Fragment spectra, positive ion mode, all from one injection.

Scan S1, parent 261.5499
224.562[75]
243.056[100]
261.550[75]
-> Likely inorganic or metal-containing ion. This scan alone may not settle the call.

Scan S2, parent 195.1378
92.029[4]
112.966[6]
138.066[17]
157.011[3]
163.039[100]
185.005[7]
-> Ion formula C12H19O2+; adduct and structure open. Another ion of the same compound would help confirm this. Some main peaks are unassigned, so the spectrum may be mixed.

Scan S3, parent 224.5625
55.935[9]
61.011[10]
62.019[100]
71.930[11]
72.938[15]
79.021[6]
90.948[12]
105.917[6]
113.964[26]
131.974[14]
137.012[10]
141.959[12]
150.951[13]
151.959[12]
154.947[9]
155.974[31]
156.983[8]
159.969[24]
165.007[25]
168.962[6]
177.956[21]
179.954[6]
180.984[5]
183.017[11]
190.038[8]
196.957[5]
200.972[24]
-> Likely inorganic or metal-containing ion.

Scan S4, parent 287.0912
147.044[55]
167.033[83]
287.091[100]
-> [M+H]+ of C16H14O5, probably Sakuranetin, COc1cc(O)c2c(c1)OC(c1ccc(O)cc1)CC2=O.
Possible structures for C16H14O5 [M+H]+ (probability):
  Sakuranetin, COc1cc(O)c2c(c1)OC(c1ccc(O)cc1)CC2=O: 0.74
  Helichrysetin, COc1cc(O)cc(O)c1C(=O)C=Cc1ccc(O)cc1: 0.04
  other: 0.22
Peaks:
  147.044: C9H7O2+ (loss of C7H8O3)
  167.033: C8H7O4+ (loss of C8H8O)
  287.091: C16H15O5+ (precursor)

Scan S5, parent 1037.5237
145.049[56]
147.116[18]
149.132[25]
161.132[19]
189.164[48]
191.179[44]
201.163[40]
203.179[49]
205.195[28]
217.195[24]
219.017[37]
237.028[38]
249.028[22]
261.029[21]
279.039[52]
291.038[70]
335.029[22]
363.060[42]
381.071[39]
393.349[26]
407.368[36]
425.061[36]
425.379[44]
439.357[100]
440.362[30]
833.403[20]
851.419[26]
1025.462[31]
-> Low-mass fragments fit 161.132 C12H17+, 147.116 C11H15+, 145.049 C6H9O4+.

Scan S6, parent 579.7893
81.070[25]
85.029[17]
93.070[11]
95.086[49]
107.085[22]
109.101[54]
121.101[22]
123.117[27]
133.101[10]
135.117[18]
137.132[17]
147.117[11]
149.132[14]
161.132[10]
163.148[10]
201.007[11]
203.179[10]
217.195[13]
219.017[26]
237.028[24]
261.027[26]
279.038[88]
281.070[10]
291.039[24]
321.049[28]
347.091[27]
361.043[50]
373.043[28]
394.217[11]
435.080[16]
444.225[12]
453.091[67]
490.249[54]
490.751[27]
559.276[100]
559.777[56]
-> Low-mass fragments fit 163.148 C12H19+, 161.132 C12H17+, 149.132 C11H17+, 147.117 C11H15+, 137.132 C10H17+, 135.117 C10H15+, 133.101 C10H13+, 123.117 C9H15+, 121.101 C9H13+, 109.101 C8H13+, 107.085 C8H11+, 95.086 C7H11+, 93.070 C7H9+, 85.029 C4H5O2+, 81.070 C6H9+.

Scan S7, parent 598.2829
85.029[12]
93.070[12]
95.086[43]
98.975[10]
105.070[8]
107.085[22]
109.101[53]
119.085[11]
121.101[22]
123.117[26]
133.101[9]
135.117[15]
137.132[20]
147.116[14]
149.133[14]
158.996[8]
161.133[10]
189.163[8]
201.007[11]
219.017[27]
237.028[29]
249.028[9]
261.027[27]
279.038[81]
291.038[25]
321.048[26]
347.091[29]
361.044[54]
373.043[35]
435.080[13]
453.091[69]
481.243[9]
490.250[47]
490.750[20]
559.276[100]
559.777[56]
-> Low-mass fragments fit 161.133 C12H17+, 149.133 C11H17+, 137.132 C10H17+, 135.117 C10H15+, 133.101 C10H13+, 123.117 C9H15+, 121.101 C9H13+, 119.085 C9H11+, 109.101 C8H13+, 107.085 C8H11+, 105.070 C8H9+, 95.086 C7H11+, 93.070 C7H9+, 85.029 C4H5O2+.

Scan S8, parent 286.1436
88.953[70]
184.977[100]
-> Ion formula C17H20NO3+; adduct and structure open. This scan alone may not settle the call. Some main peaks are unassigned, so the spectrum may be mixed.
